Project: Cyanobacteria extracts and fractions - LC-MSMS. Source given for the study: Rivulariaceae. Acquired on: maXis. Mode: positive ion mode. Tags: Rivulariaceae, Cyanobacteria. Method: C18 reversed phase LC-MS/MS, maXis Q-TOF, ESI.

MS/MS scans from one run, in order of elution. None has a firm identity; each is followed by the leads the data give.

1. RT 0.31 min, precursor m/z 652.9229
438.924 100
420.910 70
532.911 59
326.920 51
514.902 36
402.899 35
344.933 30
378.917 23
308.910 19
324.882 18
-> Likely inorganic or metal-containing ion. (p = 0.80)

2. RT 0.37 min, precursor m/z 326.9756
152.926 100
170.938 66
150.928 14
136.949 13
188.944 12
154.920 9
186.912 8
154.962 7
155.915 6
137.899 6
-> Likely inorganic or metal-containing ion. (p = 0.80)

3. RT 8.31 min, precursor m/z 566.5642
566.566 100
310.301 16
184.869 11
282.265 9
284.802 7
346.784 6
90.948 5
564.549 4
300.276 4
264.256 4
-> Likely inorganic or metal-containing ion. A better scan would help confirm this. (p = 0.78)

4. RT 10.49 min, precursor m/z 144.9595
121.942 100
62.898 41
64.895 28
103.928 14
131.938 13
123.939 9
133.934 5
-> Likely inorganic or metal-containing ion. (p = 0.80)

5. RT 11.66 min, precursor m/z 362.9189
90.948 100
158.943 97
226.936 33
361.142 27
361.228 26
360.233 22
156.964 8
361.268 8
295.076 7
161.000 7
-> Likely inorganic or metal-containing ion. (p = 0.80)
